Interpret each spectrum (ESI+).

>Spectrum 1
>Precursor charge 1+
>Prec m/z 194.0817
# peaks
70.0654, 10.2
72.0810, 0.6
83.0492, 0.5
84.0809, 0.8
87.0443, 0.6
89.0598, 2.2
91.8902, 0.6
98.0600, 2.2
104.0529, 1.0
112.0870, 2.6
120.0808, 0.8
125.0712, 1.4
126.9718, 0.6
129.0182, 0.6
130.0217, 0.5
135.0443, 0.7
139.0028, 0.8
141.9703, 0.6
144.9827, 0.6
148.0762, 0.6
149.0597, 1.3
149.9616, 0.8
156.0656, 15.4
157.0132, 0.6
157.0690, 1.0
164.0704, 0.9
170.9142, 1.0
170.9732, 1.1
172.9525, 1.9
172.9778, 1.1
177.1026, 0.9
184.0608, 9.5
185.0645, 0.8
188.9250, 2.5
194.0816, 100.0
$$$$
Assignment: Fragments with one fitting formula: 125.0712 C6H9N2O+, 120.0808 C8H10N+, 112.0870 C5H10N3+, 98.0600 C5H8NO+, 84.0809 C5H10N+, 70.0654 C4H8N+. Often a marker: 70.0654 (proline immonium); isomers are possible. No confident formula. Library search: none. RT 0.8 min.

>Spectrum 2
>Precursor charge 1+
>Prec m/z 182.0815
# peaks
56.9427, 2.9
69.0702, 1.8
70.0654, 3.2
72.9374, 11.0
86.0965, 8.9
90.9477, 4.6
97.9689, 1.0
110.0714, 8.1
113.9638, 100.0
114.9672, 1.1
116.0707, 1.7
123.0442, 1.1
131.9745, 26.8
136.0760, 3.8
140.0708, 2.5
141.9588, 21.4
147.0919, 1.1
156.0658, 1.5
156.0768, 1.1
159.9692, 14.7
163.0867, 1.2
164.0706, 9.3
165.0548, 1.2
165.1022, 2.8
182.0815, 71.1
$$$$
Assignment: Composition C9H12NO3+; not identified further. Much of the strong signal is not assigned to this ion. RT 0.8 min.

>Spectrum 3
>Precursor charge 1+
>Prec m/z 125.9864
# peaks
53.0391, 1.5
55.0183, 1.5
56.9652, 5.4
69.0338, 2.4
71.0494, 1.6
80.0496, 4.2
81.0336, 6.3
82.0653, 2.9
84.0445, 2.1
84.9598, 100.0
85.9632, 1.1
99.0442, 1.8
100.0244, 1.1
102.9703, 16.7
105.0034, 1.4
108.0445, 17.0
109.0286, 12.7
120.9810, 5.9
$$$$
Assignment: Reads as calcium adduct ion (CaC3H4NO2+). Confidence 0.65. RT 0.8 min.

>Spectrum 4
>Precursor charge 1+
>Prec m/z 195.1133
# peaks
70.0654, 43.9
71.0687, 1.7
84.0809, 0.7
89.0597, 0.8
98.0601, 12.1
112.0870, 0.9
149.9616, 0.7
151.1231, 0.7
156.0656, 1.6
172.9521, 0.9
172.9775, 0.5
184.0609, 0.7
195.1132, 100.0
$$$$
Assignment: [M+H]+ of C10H14N2O2; a weak lead is O=C1C2CCCN2C(=O)C2CCCN12 or something close to it. Confidence 0.67. RT 0.8 min.
Structure candidates for C10H14N2O2 [M+H]+, most likely first: O=C1C2CCCN2C(=O)C2CCCN12: 67%; none of these: 33%
Fragment ions: m/z 195.1132 C10H15N2O2+ (precursor); m/z 98.0601 C5H8NO+ (C5H7NO lost); m/z 70.0654 C4H8N+

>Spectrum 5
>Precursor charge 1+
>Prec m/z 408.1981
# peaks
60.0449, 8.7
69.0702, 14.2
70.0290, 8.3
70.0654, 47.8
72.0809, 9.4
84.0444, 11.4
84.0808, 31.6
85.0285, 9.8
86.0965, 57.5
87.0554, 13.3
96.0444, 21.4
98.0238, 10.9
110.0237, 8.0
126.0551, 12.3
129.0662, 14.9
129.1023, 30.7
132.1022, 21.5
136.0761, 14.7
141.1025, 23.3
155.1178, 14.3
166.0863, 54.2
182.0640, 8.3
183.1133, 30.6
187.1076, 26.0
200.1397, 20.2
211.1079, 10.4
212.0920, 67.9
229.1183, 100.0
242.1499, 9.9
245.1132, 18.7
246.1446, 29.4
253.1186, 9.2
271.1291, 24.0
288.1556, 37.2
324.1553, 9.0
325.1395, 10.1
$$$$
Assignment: Likely formula C16H29N3O9 ([M+H]+, ion C16H30N3O9+). Confidence 0.75. RT 0.8 min.
Fragment ions: m/z 325.1395 C15H21N2O6+ (CH9NO3 lost); m/z 324.1553 C15H22N3O5+ (CH8O4 lost); m/z 288.1556 C12H22N3O5+; m/z 271.1291 C12H19N2O5+; m/z 246.1446 C10H20N3O4+; m/z 245.1132 C10H17N2O5+; m/z 242.1499 C11H20N3O3+; m/z 229.1183 C10H17N2O4+; m/z 212.0920 C10H14NO4+; m/z 211.1079 C10H15N2O3+; m/z 200.1397 C9H18N3O2+; m/z 187.1076 C8H15N2O3+; m/z 183.1133 C9H15N2O2+; m/z 166.0863 C9H12NO2+; m/z 155.1178 C8H15N2O+; m/z 141.1025 C7H13N2O+; m/z 136.0761 C8H10NO+; m/z 132.1022 C6H14NO2+; m/z 129.1023 C6H13N2O+; m/z 129.0662 C5H9N2O2+; m/z 126.0551 C6H8NO2+; m/z 110.0237 C5H4NO2+; m/z 98.0238 C4H4NO2+; m/z 96.0444 C5H6NO+; m/z 87.0554 C3H7N2O+; m/z 86.0965 C5H12N+; m/z 85.0285 C4H5O2+; m/z 84.0808 C5H10N+; m/z 84.0444 C4H6NO+; m/z 72.0809 C4H10N+; m/z 70.0654 C4H8N+; m/z 70.0290 C3H4NO+; m/z 69.0702 C5H9+; m/z 60.0449 C2H6NO+

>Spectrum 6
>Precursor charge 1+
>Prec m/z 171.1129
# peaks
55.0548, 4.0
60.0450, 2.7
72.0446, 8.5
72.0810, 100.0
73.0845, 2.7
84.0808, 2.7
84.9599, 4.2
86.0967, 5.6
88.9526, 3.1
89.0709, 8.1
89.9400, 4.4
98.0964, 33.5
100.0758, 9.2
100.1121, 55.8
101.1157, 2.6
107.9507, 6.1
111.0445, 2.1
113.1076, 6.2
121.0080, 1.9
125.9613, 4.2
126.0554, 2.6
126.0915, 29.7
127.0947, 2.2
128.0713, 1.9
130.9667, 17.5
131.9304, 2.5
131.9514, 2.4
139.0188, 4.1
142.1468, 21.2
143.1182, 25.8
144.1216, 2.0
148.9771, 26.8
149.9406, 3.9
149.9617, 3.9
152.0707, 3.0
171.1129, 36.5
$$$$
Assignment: Likely formula C8H14N2O2 ([M+H]+, ion C8H15N2O2+). Class: Carboxylic acids and derivatives. Confidence 0.90. RT 0.9 min.
Structure candidates for C8H14N2O2 [M+H]+, most likely first: 2-methyl-5-propan-2-yl-2,5-dihydropyrazine-3,6-diol, CC1N=C(O)C(C(C)C)N=C1O: 41%; 3-methyl-6-propylpiperazine-2,5-dione, CCCC1NC(=O)C(C)NC1=O: 7%; 2-(2-hydroxyethyl)-4-propyl-1,4-dihydroimidazol-5-one, CCCC1N=C(CCO)NC1=O: 3%; none of these: 49%
Fragment ions: m/z 171.1129 C8H15N2O2+ (precursor); m/z 143.1182 C7H15N2O+ (CO lost); m/z 126.0915 C7H12NO+ (CH3NO lost); m/z 113.1076 C6H13N2+ (C2H2O2 lost); m/z 100.1121 C6H14N+ (C2HNO2 lost); m/z 100.0758 C5H10NO+ (C3H5NO lost); m/z 98.0964 C6H12N+ (C2H3NO2 lost); m/z 89.0709 C3H9N2O+ (C5H6O lost); m/z 86.0967 C5H12N+ (C3H3NO2 lost); m/z 72.0810 C4H10N+ (C4H5NO2 lost); m/z 72.0446 C3H6NO+ (C5H9NO lost); m/z 55.0548 C4H7+

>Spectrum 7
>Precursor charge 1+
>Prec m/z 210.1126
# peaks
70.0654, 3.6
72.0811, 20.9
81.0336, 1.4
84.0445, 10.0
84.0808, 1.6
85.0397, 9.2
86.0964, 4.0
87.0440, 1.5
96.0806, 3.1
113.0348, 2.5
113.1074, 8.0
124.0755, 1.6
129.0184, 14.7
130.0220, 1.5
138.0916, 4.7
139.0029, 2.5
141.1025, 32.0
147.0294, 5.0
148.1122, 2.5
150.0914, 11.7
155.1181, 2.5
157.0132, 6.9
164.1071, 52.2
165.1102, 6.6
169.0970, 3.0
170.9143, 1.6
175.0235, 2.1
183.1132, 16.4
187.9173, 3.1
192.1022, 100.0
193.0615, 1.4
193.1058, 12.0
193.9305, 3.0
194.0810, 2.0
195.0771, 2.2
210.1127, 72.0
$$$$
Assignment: Likely formula C11H15NO3 ([M+H]+, ion C11H16NO3+). Confidence 0.77. RT 0.9 min.
Fragment ions: m/z 210.1127 C11H16NO3+ (precursor); m/z 192.1022 C11H14NO2+ (H2O lost); m/z 164.1071 C10H14NO+ (CH2O2 lost); m/z 150.0914 C9H12NO+ (C2H4O2 lost); m/z 138.0916 C8H12NO+ (C3H4O2 lost); m/z 86.0964 C5H12N+; m/z 84.0445 C4H6NO+; m/z 72.0811 C4H10N+

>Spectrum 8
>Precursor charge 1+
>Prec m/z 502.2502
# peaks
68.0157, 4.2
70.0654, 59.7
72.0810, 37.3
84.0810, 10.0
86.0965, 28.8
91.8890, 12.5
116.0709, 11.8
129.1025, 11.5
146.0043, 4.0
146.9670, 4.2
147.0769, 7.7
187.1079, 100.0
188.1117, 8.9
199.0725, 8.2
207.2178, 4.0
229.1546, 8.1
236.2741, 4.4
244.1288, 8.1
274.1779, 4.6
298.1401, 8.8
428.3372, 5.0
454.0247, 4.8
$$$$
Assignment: Ion formula probably C21H36N5O9+. Confidence 0.51. RT 0.9 min.
Fragment ions: m/z 298.1401 C13H20N3O5+; m/z 244.1288 C10H18N3O4+; m/z 229.1546 C11H21N2O3+; m/z 187.1079 C8H15N2O3+; m/z 147.0769 C5H11N2O3+; m/z 129.1025 C6H13N2O+; m/z 116.0709 C5H10NO2+; m/z 86.0965 C5H12N+; m/z 84.0810 C5H10N+; m/z 72.0810 C4H10N+; m/z 70.0654 C4H8N+

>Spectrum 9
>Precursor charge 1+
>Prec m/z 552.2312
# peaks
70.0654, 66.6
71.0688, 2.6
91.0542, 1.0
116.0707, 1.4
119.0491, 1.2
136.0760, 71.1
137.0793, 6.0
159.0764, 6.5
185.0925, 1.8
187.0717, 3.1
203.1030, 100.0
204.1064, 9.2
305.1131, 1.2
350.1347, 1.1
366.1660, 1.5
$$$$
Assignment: [M+H]+ of C24H33N5O10; a weak lead is CC(NC(=O)C(N)CC(=O)O)C(=O)NC(Cc1ccc(O)cc1)C(=O)N1CCCC1C(=O)NC(CO)C(=O)O or something close to it. Class: Polypeptides. Confidence 0.52. RT 0.9 min.
Structure candidates for C24H33N5O10 [M+H]+, most likely first: CC(NC(=O)C(N)CC(=O)O)C(=O)NC(Cc1ccc(O)cc1)C(=O)N1CCCC1C(=O)NC(CO)C(=O)O: 24%; NCC(=O)NC(CCC(=O)O)C(=O)NC(Cc1ccc(O)cc1)C(=O)N1CCCC1C(=O)NC(CO)C(=O)O (in silico): 3%; none of these: 73%
Fragment ions: m/z 203.1030 C8H15N2O4+; m/z 159.0764 C6H11N2O3+; m/z 136.0760 C8H10NO+; m/z 70.0654 C4H8N+

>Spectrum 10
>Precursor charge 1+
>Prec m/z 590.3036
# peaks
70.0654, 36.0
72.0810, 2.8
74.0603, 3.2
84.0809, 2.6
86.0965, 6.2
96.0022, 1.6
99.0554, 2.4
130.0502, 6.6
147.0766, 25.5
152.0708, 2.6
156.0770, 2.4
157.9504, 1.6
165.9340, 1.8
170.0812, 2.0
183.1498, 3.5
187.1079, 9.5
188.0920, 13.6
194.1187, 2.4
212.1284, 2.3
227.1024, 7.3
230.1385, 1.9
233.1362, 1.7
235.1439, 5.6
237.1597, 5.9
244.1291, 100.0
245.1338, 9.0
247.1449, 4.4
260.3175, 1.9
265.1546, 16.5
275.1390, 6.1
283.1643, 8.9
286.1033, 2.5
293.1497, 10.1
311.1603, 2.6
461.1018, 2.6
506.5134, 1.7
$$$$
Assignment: Ion formula probably C25H44N5O11+. Confidence 0.75. RT 0.9 min.
Fragment ions: m/z 293.1497 C15H21N2O4+; m/z 275.1390 C15H19N2O3+; m/z 265.1546 C14H21N2O3+; m/z 247.1449 C14H19N2O2+; m/z 244.1291 C10H18N3O4+; m/z 237.1597 C13H21N2O2+; m/z 235.1439 C13H19N2O2+; m/z 227.1024 C10H15N2O4+; m/z 188.0920 C8H14NO4+; m/z 187.1079 C8H15N2O3+; m/z 147.0766 C5H11N2O3+; m/z 130.0502 C5H8NO3+; m/z 86.0965 C5H12N+; m/z 70.0654 C4H8N+

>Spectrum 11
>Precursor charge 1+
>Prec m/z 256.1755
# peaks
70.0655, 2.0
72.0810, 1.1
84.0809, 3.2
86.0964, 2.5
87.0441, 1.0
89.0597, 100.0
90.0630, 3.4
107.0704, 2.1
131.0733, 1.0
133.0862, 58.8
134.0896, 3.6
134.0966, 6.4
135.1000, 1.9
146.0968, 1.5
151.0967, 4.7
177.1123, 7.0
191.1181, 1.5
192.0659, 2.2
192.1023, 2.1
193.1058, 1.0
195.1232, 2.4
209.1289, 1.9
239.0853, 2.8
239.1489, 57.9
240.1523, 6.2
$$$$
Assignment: Likely pentaethylene glycol, OCCOCCOCCOCCOCCO (C10H22O6, [M+NH4]+). Class: Organooxygen compounds. Confidence 0.90. RT 1.0 min.
Structure candidates for C10H22O6 [M+NH4]+, most likely first: pentaethylene glycol, OCCOCCOCCOCCOCCO: 90%; none of these: 10%
Fragment ions: m/z 239.1489 C10H23O6+ (NH3 lost); m/z 177.1123 C8H17O4+ from *CCOCCOCCOCCO; m/z 151.0967 C6H15O4+ from *OCCOCCOCCO; m/z 133.0862 C6H13O3+ from *CCOCCOCCO; m/z 89.0597 C4H9O2+ from *CCOCCO

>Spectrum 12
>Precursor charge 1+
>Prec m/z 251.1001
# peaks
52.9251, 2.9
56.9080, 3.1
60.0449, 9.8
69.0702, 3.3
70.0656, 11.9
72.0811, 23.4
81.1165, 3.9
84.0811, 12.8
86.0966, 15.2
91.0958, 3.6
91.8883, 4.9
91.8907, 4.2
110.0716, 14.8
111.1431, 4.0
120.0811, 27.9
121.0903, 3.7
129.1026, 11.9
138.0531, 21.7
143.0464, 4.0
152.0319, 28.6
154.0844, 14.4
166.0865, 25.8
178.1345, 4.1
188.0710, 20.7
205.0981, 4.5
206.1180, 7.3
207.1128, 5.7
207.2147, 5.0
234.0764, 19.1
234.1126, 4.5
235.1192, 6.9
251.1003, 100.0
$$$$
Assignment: Likely formula C10H16N2O4 ([M+Na]+, ion C10H16N2NaO4+). Class: Carboxylic acids and derivatives. This scan alone may not settle the call. Confidence 0.91. RT 1.0 min.
Fragment ions: m/z 251.1003 C10H16N2NaO4+ (precursor); m/z 166.0865 C9H12NO2+ (CH4NNaO2 lost); m/z 154.0844 C6H13NNaO2+ (C4H3NO2 lost); m/z 152.0319 C5H7NNaO3+ (C5H9NO lost); m/z 143.0464 C8H8NaO+; m/z 138.0531 C5H9NNaO2+; m/z 129.1026 C6H13N2O+; m/z 120.0811 C8H10N+; m/z 86.0966 C5H12N+; m/z 84.0811 C5H10N+; m/z 72.0811 C4H10N+; m/z 70.0656 C4H8N+; m/z 69.0702 C5H9+; m/z 60.0449 C2H6NO+

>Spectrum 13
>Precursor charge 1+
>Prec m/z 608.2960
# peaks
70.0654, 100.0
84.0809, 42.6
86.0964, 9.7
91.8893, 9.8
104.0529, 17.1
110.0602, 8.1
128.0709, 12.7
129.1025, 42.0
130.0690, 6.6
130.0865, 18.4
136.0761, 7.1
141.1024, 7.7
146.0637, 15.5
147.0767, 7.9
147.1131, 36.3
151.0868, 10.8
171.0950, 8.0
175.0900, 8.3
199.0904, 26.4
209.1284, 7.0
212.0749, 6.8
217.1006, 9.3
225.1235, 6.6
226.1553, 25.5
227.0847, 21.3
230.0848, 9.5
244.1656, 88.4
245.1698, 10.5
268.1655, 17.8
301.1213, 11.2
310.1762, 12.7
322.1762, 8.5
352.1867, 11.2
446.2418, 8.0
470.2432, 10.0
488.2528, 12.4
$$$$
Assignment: Likely formula C25H45N5O10S ([M+H]+, ion C25H46N5O10S+). Confidence 0.89. RT 1.0 min.
Structure candidates for C25H45N5O10S [M+H]+, most likely first: CSCCC(NCC(=O)C(O)C(O)C(O)CO)C(=O)NC(C)C(=O)N1CCCC1C(=O)NC(CCCCN)C(=O)O (in silico): 10%; none of these: 90%
Fragment ions: m/z 352.1867 C17H26N3O5+; m/z 322.1762 C16H24N3O4+; m/z 310.1762 C15H24N3O4+; m/z 301.1213 C13H21N2O4S+; m/z 268.1655 C13H22N3O3+; m/z 244.1656 C11H22N3O3+; m/z 230.0848 C10H16NO3S+; m/z 227.0847 C10H15N2O2S+; m/z 226.1553 C11H20N3O2+; m/z 225.1235 C11H17N2O3+; m/z 212.0749 C10H14NO2S+; m/z 209.1284 C11H17N2O2+; m/z 199.0904 C9H15N2OS+; m/z 175.0900 C7H15N2OS+; m/z 171.0950 C8H15N2S+; m/z 151.0868 C8H11N2O+; m/z 147.1131 C6H15N2O2+; m/z 147.0767 C5H11N2O3+; m/z 146.0637 C6H12NOS+; m/z 141.1024 C7H13N2O+; m/z 136.0761 C8H10NO+; m/z 130.0865 C6H12NO2+; m/z 130.0690 C6H12NS+; m/z 129.1025 C6H13N2O+; m/z 128.0709 C6H10NO2+; m/z 110.0602 C6H8NO+; m/z 104.0529 C4H10NS+; m/z 86.0964 C5H12N+; m/z 84.0809 C5H10N+; m/z 70.0654 C4H8N+

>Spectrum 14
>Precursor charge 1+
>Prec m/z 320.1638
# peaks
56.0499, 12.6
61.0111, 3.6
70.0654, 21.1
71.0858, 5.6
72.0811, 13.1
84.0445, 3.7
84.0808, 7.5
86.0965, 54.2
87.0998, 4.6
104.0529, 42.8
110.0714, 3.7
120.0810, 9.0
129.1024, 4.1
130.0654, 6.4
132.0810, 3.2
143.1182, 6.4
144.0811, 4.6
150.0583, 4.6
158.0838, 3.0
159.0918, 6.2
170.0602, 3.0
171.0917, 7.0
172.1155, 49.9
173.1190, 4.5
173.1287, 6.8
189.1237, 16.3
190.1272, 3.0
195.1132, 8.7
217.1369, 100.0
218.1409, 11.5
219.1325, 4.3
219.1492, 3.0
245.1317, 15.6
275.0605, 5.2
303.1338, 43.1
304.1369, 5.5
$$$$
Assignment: [M+H]+ of C13H25N3O4S; a weak lead is Met-Leu-Gly, CSCCC(N)C(=O)NC(CC(C)C)C(=O)NCC(=O)O or something close to it. Class: Carboxylic acids and derivatives. Confidence 0.50. RT 1.0 min.
Structure candidates for C13H25N3O4S [M+H]+, most likely first: Met-Leu-Gly, CSCCC(N)C(=O)NC(CC(C)C)C(=O)NCC(=O)O: 18%; Met-Ile-Gly, CCC(C)C(NC(=O)C(N)CCSC)C(=O)NCC(=O)O: 11%; none of these: 71%
Fragment ions: m/z 245.1317 C11H21N2O2S+ (C2H5NO2 lost); m/z 217.1369 C10H21N2OS+; m/z 195.1132 C10H15N2O2+; m/z 189.1237 C8H17N2O3+; m/z 173.1287 C8H17N2O2+; m/z 172.1155 C9H18NS+; m/z 171.0917 C11H11N2+; m/z 159.0918 C10H11N2+; m/z 150.0583 C5H12NO2S+; m/z 144.0811 C10H10N+; m/z 143.1182 C7H15N2O+; m/z 130.0654 C9H8N+; m/z 129.1024 C6H13N2O+; m/z 120.0810 C8H10N+; m/z 104.0529 C4H10NS+; m/z 86.0965 C5H12N+; m/z 84.0808 C5H10N+; m/z 72.0811 C4H10N+; m/z 71.0858 C5H11+; m/z 70.0654 C4H8N+; m/z 56.0499 C3H6N+

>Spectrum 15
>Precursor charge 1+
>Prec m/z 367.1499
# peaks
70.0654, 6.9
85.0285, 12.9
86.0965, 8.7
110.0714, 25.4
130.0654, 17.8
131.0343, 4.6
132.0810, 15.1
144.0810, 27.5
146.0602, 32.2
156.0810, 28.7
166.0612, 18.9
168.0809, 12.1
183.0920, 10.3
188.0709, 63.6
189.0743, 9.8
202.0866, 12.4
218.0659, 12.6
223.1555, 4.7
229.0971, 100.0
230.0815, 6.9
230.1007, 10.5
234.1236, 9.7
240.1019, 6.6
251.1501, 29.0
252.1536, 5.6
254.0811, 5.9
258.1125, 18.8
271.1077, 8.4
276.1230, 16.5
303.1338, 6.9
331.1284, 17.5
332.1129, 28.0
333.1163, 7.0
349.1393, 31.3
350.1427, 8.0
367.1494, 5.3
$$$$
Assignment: [M+H]+ of C17H22N2O7; best candidate, uncertain: 1-beta-D-Glucopyranosyl-L-tryptophan, NC(Cc1cn(C2OC(CO)C(O)C(O)C2O)c2ccccc12)C(=O)O. Class: Nucleoside and nucleotide analogues. Confidence 0.67. RT 1.1 min.
Structure candidates for C17H22N2O7 [M+H]+, most likely first: 1-beta-D-Glucopyranosyl-L-tryptophan, NC(Cc1cn(C2OC(CO)C(O)C(O)C2O)c2ccccc12)C(=O)O: 67%; Tryptophan 2-C-mannoside, NC(Cc1c(C2OC(CO)C(O)C(O)C2O)[nH]c2ccccc12)C(=O)O: 9%; none of these: 24%
Fragment ions: m/z 367.1494 C17H23N2O7+ (precursor); m/z 349.1393 C17H21N2O6+ (H2O lost); m/z 332.1129 C17H18NO6+ (H2O + NH3 lost); m/z 331.1284 C17H19N2O5+ (2 H2O lost); m/z 303.1338 C16H19N2O4+ (CH2O2 + H2O lost); m/z 276.1230 C15H18NO4+ (C2H5NO3 lost); m/z 271.1077 C15H15N2O3+ (C2H8O4 lost); m/z 258.1125 C15H16NO3+; m/z 254.0811 C15H12NO3+; m/z 240.1019 C15H14NO2+; m/z 230.0815 C13H12NO3+; m/z 229.0971 C13H13N2O2+; m/z 218.0659 C8H12NO6+; m/z 202.0866 C12H12NO2+; m/z 188.0709 C11H10NO2+; m/z 183.0920 C12H11N2+; m/z 168.0809 C12H10N+; m/z 156.0810 C11H10N+; m/z 146.0602 C9H8NO+; m/z 144.0810 C10H10N+; m/z 132.0810 C9H10N+; m/z 131.0343 C5H7O4+; m/z 130.0654 C9H8N+; m/z 86.0965 C5H12N+; m/z 85.0285 C4H5O2+; m/z 70.0654 C4H8N+

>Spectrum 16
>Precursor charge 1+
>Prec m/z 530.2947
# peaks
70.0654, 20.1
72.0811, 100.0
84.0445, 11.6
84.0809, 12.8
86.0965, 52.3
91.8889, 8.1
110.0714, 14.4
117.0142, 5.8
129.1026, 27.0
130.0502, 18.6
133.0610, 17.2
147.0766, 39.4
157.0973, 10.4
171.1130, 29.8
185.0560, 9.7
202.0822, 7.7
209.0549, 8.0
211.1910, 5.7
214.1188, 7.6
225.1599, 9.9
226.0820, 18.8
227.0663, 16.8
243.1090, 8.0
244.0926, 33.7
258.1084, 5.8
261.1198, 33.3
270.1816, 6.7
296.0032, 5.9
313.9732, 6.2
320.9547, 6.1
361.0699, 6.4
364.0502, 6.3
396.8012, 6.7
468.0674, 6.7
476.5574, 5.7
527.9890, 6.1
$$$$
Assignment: [M+H]+ of C22H39N7O8; a weak lead is CCC(C)C(N)C(=O)NCC(=O)NC(C(=O)NC(CC(N)=O)C(=O)NC(CCC(N)=O)C(=O)O)C(C)C or something close to it. Class: Polypeptides. Confidence 0.51. RT 1.1 min.
Structure candidates for C22H39N7O8 [M+H]+, most likely first: CCC(C)C(N)C(=O)NCC(=O)NC(C(=O)NC(CC(N)=O)C(=O)NC(CCC(N)=O)C(=O)O)C(C)C: 31%; none of these: 69%
Fragment ions: m/z 270.1816 C13H24N3O3+; m/z 261.1198 C9H17N4O5+; m/z 258.1084 C10H16N3O5+; m/z 244.0926 C9H14N3O5+; m/z 243.1090 C9H15N4O4+; m/z 227.0663 C9H11N2O5+; m/z 226.0820 C9H12N3O4+; m/z 225.1599 C12H21N2O2+; m/z 214.1188 C9H16N3O3+; m/z 211.1910 C11H23N4+; m/z 202.0822 C7H12N3O4+; m/z 185.0560 C7H9N2O4+; m/z 171.1130 C8H15N2O2+; m/z 157.0973 C7H13N2O2+; m/z 147.0766 C5H11N2O3+; m/z 133.0610 C4H9N2O3+; m/z 130.0502 C5H8NO3+; m/z 129.1026 C6H13N2O+; m/z 110.0714 C5H8N3+; m/z 86.0965 C5H12N+; m/z 84.0809 C5H10N+; m/z 84.0445 C4H6NO+; m/z 72.0811 C4H10N+; m/z 70.0654 C4H8N+

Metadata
Organisms in the study include: Bacteroides vulgatus ATCC 8482, Bacteroides uniformis, Bacteroides salanitronis DSM 18170, Bacteroides massiliensis
MS platform: Q Exactive
Preparation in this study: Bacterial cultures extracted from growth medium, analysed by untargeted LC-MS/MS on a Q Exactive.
Sample metadata: strain: Lactobacillus johnsonii; material: bacterial culture; time: 0 h; treatment: no bile acids (control)
Study: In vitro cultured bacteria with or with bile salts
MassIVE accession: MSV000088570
